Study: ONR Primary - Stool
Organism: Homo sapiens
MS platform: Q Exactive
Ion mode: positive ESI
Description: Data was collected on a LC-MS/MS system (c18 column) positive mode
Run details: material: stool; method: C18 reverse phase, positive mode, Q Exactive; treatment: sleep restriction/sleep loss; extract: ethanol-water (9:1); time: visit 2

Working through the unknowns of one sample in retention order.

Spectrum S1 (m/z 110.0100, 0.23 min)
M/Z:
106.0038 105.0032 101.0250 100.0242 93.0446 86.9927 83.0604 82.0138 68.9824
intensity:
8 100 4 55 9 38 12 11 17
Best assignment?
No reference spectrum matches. No formula scored well.

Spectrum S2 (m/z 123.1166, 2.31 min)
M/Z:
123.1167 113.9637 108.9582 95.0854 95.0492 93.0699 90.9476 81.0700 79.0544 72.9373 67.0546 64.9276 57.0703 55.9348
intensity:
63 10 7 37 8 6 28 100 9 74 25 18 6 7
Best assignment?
The ion is C9H15+. A better scan would help confirm this.
Assigned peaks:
- 123.1167: C9H15+ precursor
- 95.0854: C7H11+ (loss of C2H4)
- 93.0699: C7H9+ (loss of C2H6)
- 81.0700: C6H9+ (loss of C3H6)
- 79.0544: C6H7+ (loss of C3H8)
- 67.0546: C5H7+ (loss of C4H8)
- 57.0703: C4H9+ (loss of C5H6)

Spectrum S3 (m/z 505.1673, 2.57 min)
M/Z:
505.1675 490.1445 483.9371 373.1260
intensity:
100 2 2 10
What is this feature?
Ion formula probably C23H30NaO11+.
Assigned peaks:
- 505.1675: C23H30NaO11+ precursor
- 490.1445: C22H27NaO11+•
- 373.1260: C18H22NaO7+ (loss of C5H8O4)

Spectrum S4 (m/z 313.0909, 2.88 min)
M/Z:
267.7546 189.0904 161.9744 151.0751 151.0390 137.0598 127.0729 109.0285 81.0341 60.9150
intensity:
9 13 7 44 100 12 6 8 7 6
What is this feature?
Ion formula probably C14H17O8+.
Assigned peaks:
- 189.0904: C12H13O2+ (loss of C2H4O6)
- 151.0751: C9H11O2+ (loss of C5H6O6)
- 151.0390: C8H7O3+ (loss of C6H10O5)
- 137.0598: C8H9O2+ (loss of C6H8O6)
- 109.0285: C6H5O2+
- 81.0341: C5H5O+

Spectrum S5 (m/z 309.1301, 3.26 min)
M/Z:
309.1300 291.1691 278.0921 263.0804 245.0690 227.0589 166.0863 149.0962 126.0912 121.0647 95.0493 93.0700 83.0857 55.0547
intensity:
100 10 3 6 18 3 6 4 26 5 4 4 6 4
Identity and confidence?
Ion formula probably C14H22NaO6+. This ion alone may not settle the call.

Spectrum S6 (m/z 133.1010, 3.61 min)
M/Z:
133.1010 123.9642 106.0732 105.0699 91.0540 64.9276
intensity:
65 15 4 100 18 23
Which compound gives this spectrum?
The ion is C10H13+. A better scan would help confirm this.
Assigned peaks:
- 133.1010: C10H13+ precursor
- 105.0699: C8H9+ (loss of C2H4)
- 91.0540: C7H7+ (loss of C3H6)

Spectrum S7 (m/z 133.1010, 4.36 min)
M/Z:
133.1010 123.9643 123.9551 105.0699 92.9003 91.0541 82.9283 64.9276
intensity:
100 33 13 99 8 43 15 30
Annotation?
The ion is C10H13+. A better scan would help confirm this.
Assigned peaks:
- 133.1010: C10H13+ precursor
- 105.0699: C8H9+ (loss of C2H4)
- 91.0541: C7H7+ (loss of C3H6)

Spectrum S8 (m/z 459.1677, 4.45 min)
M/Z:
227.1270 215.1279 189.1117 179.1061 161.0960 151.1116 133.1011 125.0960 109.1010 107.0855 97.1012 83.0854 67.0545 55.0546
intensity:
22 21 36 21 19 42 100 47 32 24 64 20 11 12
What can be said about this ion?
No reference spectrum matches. Candidate ion formulas, none certain: C21H31O9S+ (92% of fragment height). Top candidate: [M+H]+ of C21H30O9S. If C21H31O9S+: fragments: 227.1270 C12H19O4+, 215.1279 C11H19O4+, 189.1117 C9H17O4+, 179.1061 C11H15O2+, 161.0960 C11H13O+, 151.1116 C10H15O+, 133.1011 C10H13+, 125.0960 C8H13O+, 109.1010 C8H13+, 107.0855 C8H11+, 97.1012 C7H13+, 83.0854 C6H11+, 67.0545 C5H7+, 55.0546 C4H7+.

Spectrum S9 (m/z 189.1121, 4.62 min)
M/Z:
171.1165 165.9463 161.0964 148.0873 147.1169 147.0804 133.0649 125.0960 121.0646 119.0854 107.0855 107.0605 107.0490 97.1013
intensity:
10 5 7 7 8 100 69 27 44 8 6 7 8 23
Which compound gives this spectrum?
Ion formula probably C9H17O4+. This ion alone may not settle the call.

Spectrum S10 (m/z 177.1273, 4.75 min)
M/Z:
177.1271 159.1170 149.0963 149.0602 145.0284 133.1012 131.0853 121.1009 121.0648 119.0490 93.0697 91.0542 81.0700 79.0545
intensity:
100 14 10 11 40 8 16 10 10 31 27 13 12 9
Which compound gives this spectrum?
The ion is C12H17O+.
Assigned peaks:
- 177.1271: C12H17O+ precursor
- 159.1170: C12H15+ (loss of H2O)
- 149.0963: C10H13O+ (loss of C2H4)
- 133.1012: C10H13+ (loss of C2H4O)
- 131.0853: C10H11+ (loss of C2H6O)
- 121.1009: C9H13+ (loss of C3H4O)
- 121.0648: C8H9O+ (loss of C4H8)
- 119.0490: C8H7O+ (loss of C4H10)
- 93.0697: C7H9+ (loss of C5H8O)
- 91.0542: C7H7+ (loss of C5H10O)
- 81.0700: C6H9+ (loss of C6H8O)
- 79.0545: C6H7+ (loss of C6H10O)

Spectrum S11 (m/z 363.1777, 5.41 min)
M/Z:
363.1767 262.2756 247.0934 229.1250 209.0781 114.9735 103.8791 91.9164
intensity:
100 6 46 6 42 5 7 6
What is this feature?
Ion formula probably C18H28NaO6+.
Assigned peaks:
- 363.1767: C18H28NaO6+ precursor
- 247.0934: C12H16NaO4+ (loss of C6H12O2)
- 209.0781: C9H14NaO4+ (loss of C9H14O2)

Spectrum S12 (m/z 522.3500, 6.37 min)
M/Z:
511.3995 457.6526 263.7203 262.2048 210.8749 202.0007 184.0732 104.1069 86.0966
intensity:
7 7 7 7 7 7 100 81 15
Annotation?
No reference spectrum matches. No formula scored well. Small ions: 104.1069 C5H14NO+, 86.0966 C5H12N+.

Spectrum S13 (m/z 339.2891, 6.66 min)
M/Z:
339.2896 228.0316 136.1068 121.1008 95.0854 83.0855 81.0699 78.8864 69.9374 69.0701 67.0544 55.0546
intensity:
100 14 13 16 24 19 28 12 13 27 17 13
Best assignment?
Ion C21H39O3+, likely [M+H]+ of C21H38O3; structure open.
Assigned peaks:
- 339.2896: C21H39O3+ precursor
- 121.1008: C9H13+
- 95.0854: C7H11+
- 83.0855: C6H11+
- 81.0699: C6H9+
- 69.0701: C5H9+
- 67.0544: C5H7+
- 55.0546: C4H7+

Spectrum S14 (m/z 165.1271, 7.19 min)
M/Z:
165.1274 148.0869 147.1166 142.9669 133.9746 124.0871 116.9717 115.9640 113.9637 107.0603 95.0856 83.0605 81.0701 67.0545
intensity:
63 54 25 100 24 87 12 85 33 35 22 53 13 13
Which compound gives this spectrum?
Ion formula probably C11H17O+.

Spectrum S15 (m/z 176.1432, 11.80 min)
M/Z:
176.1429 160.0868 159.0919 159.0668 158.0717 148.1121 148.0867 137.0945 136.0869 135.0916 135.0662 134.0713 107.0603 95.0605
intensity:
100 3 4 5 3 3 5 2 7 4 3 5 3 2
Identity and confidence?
Ion formula probably C12H18N+.
